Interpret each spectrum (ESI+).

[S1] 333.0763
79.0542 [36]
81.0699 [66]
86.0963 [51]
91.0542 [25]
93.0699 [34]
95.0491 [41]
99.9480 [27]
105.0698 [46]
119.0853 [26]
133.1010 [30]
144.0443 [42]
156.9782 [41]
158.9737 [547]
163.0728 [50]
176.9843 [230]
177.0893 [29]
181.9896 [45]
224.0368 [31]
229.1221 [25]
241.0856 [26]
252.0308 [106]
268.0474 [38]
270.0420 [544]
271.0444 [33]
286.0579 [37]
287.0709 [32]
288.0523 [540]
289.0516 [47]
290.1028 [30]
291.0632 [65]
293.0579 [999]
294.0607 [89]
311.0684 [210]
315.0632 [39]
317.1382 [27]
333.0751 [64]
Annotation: The ion is C20H13O5+. A better scan would help confirm this. Much of the strong signal is not assigned to this ion. Elutes at 4.1 min.

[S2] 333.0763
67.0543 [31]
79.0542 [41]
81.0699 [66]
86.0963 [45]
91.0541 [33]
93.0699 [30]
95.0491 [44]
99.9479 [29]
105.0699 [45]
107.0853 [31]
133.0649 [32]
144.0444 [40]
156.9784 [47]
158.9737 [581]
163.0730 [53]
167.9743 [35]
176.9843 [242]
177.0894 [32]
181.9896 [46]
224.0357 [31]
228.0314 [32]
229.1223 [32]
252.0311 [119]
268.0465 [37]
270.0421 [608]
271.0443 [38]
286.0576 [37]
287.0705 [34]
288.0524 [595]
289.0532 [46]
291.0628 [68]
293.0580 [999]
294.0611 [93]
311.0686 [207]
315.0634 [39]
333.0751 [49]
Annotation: The ion is C20H13O5+. A better scan would help confirm this. Much of the strong signal is not assigned to this ion. Elutes at 4.1 min.

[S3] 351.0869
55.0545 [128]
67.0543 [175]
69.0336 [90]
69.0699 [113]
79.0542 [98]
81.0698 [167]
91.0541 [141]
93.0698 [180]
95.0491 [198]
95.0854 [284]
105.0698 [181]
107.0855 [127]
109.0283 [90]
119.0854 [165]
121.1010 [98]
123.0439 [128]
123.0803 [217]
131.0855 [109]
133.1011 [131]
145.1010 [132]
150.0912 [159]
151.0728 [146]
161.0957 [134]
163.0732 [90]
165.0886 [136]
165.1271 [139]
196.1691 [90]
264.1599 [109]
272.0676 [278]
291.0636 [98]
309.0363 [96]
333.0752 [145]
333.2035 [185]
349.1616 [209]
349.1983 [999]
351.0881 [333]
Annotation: Tentative composition C20H15O6+. A better scan would help confirm this. Elutes at 4.1 min.

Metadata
Acquired on: Q Exactive
Sample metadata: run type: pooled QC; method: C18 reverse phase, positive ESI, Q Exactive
Dataset: Chemical and Genetic Fungal Diversity
Accession: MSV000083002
